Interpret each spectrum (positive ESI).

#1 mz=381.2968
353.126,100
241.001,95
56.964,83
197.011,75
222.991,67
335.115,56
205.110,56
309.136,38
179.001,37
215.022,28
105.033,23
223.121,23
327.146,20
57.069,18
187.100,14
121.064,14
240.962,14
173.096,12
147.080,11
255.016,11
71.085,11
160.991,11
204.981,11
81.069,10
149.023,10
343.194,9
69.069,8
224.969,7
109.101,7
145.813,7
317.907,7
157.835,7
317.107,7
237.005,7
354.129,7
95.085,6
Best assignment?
The ion is C21H42NaO4+. Another ion of the same compound would help confirm this. Much of the strong signal is not assigned to this ion. Eluted at 14.5 min.

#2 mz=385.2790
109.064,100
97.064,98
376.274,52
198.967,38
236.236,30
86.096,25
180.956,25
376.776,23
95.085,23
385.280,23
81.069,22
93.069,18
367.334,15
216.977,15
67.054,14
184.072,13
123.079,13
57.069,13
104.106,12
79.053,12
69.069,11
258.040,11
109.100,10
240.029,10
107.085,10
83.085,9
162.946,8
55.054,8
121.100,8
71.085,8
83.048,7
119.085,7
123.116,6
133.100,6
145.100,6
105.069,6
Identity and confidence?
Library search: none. Formula: undetermined. By mass alone: 145.100 C11H13+, 133.100 C10H13+, 123.116 C9H15+, 123.079 C8H11O+, 121.100 C9H13+, 119.085 C9H11+, 109.100 C8H13+, 109.064 C7H9O+, 107.085 C8H11+, 105.069 C8H9+, 104.106 C5H14NO+, 97.064 C6H9O+, 95.085 C7H11+, 93.069 C7H9+, 86.096 C5H12N+, 83.085 C6H11+, 83.048 C5H7O+, 81.069 C6H9+, 79.053 C6H7+, 71.085 C5H11+, 69.069 C5H9+, 67.054 C5H7+, 57.069 C4H9+, 55.054 C4H7+. Eluted at 14.6 min.

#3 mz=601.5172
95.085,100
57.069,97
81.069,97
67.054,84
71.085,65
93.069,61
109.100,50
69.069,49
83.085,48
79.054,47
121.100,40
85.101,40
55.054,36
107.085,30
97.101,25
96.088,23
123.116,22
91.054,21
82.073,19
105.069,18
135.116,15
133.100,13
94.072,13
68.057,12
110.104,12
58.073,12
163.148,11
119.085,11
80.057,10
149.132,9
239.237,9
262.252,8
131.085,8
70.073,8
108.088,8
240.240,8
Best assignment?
Likely formula C39H70O5 ([M+H-H2O]+, ion C39H69O4+). Class: Glycerolipids. Confidence 0.88. Eluted at 14.4 min.
Peak formulas, by exact mass: 55.054 = C4H7+ | 57.069 = C4H9+ | 67.054 = C5H7+ | 69.069 = C5H9+ | 71.085 = C5H11+ | 79.054 = C6H7+ | 81.069 = C6H9+ | 83.085 = C6H11+ | 85.101 = C6H13+ | 91.054 = C7H7+ | 93.069 = C7H9+ | 95.085 = C7H11+ | 97.101 = C7H13+ | 105.069 = C8H9+ | 107.085 = C8H11+ | 109.100 = C8H13+ | 119.085 = C9H11+ | 121.100 = C9H13+ | 123.116 = C9H15+ | 131.085 = C10H11+ | 133.100 = C10H13+ | 135.116 = C10H15+ | 149.132 = C11H17+ | 163.148 = C12H19+

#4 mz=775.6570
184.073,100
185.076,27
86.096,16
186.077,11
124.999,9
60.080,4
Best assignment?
A weak lead: SM 39:1;O2, C44H89N2O6P, [M+H]+. What was isolated is the M+2 isotope of that ion. Confidence 0.50. Eluted at 14.4 min.

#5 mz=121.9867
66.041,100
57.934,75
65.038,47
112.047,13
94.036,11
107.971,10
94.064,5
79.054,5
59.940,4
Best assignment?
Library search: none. Formula: undetermined. Eluted at 14.5 min.

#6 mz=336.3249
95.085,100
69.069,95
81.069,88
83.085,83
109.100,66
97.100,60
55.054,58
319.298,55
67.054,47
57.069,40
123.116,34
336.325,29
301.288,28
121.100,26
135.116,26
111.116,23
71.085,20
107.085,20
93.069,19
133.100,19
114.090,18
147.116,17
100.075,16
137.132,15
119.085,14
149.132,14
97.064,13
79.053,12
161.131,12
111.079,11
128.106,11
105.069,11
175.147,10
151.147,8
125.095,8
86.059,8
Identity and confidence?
A weak lead: FA 22:2 amide, C22H41NO, [M+H]+. Confidence 0.61. Eluted at 14.4 min.
Peak formulas, by exact mass: 55.054 = C4H7+ | 57.069 = C4H9+ | 67.054 = C5H7+ | 69.069 = C5H9+ | 71.085 = C5H11+ | 79.053 = C6H7+ | 81.069 = C6H9+ | 83.085 = C6H11+ | 86.059 = C4H8NO+ | 93.069 = C7H9+ | 95.085 = C7H11+ | 97.064 = C6H9O+ | 97.100 = C7H13+ | 100.075 = C5H10NO+ | 105.069 = C8H9+ | 107.085 = C8H11+ | 109.100 = C8H13+ | 111.079 = C7H11O+ | 111.116 = C8H15+ | 114.090 = C6H12NO+ | 119.085 = C9H11+ | 121.100 = C9H13+ | 123.116 = C9H15+ | 125.095 = C8H13O+ | 128.106 = C7H14NO+ | 133.100 = C10H13+ | 135.116 = C10H15+ | 137.132 = C10H17+ | 147.116 = C11H15+ | 149.132 = C11H17+ | 151.147 = C11H19+ | 161.131 = C12H17+ | 175.147 = C13H19+ | 301.288 = C22H37+ (H2O + NH3 lost) | 336.325 = precursor

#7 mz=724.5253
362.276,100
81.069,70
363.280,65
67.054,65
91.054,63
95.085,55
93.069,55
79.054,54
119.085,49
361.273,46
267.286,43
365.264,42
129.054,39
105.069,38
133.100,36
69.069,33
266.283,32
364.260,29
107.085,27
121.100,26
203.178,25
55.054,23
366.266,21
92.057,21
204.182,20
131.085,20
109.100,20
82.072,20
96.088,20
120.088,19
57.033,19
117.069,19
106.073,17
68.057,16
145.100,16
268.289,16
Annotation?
The ion is C41H75NO7P+. Class: Glycerophospholipids. Confidence 0.99. Eluted at 14.5 min.
Peak formulas, by exact mass: 55.054 = C4H7+ | 57.033 = C3H5O+ | 67.054 = C5H7+ | 69.069 = C5H9+ | 79.054 = C6H7+ | 81.069 = C6H9+ | 91.054 = C7H7+ | 93.069 = C7H9+ | 95.085 = C7H11+ | 105.069 = C8H9+ | 107.085 = C8H11+ | 109.100 = C8H13+ | 117.069 = C9H9+ | 119.085 = C9H11+ | 121.100 = C9H13+ | 129.054 = C6H9O3+ | 131.085 = C10H11+ | 133.100 = C10H13+ | 145.100 = C11H13+ | 203.178 = C15H23+ | 266.283 = C18H36N+ | 361.273 = C26H35N+• | 364.260 = C25H34NO+

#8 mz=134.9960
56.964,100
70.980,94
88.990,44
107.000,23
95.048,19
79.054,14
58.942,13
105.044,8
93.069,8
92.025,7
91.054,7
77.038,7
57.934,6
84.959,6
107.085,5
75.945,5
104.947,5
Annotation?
Probably not a sample metabolite as such: calcium adduct ion, CaC2H7O4+. Confidence 0.93. Eluted at 14.4 min.

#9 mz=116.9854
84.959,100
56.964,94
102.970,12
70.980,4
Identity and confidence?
Likely inorganic or metal-containing ion. Confidence 0.80. Eluted at 14.5 min.

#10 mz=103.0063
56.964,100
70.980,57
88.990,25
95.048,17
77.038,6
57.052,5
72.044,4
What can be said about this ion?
Probably not a sample metabolite as such: calcium adduct ion, CaC2H7O2+. Confidence 0.65. Eluted at 14.4 min.

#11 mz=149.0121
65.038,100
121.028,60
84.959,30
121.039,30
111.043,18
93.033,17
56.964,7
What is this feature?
Probably not a sample metabolite as such: calcium adduct ion, CaC3H9O4+. This scan alone may not settle the call. Confidence 0.88. Eluted at 14.6 min.

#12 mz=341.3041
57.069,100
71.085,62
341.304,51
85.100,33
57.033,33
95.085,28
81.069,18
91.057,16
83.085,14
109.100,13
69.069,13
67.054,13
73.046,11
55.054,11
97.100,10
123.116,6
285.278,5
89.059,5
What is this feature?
Probably MG 18:0, C21H42O4, as [M+H-H2O]+. Confidence 0.81. Eluted at 14.5 min.
Peak formulas, by exact mass: 55.054 = C4H7+ | 57.033 = C3H5O+ | 57.069 = C4H9+ | 67.054 = C5H7+ | 69.069 = C5H9+ | 71.085 = C5H11+ | 81.069 = C6H9+ | 83.085 = C6H11+ | 85.100 = C6H13+ | 95.085 = C7H11+ | 97.100 = C7H13+ | 109.100 = C8H13+ | 123.116 = C9H15+ | 341.304 = precursor

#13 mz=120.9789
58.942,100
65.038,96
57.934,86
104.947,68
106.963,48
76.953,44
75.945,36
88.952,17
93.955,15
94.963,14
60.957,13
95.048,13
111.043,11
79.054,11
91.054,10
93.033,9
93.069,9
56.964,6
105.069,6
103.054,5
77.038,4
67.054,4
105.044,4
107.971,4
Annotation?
Likely inorganic or metal-containing ion. Confidence 0.80. Eluted at 14.4 min.

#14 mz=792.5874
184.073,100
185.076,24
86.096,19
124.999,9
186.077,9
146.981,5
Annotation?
Probably PC O-38:6, C46H82NO7P, as [M+H]+. Confidence 0.88. Eluted at 14.5 min.
Peak formulas, by exact mass: 86.096 = C5H12N+ | 124.999 = C2H6O4P+ | 184.073 = C5H15NO4P+

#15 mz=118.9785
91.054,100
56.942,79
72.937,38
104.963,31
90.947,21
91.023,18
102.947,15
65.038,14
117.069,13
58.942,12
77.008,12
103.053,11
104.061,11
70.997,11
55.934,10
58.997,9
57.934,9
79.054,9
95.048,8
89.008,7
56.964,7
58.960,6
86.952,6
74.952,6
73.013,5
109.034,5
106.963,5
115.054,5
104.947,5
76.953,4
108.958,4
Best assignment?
Probably not a sample metabolite as such: iron adduct ion, FeC2H7O2+. Confidence 0.97. Eluted at 14.5 min.

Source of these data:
Source: Homo sapiens
Instrument: Orbitrap Fusion Lumos
Preparation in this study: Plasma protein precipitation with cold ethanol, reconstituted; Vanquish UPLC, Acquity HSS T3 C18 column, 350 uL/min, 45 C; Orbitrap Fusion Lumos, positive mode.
Extract: cold ethanol protein precipitation
Group: suite 3 material C
Material: plasma (NIST RM 8231 suite)
Method: C18 HSS T3, positive mode
Data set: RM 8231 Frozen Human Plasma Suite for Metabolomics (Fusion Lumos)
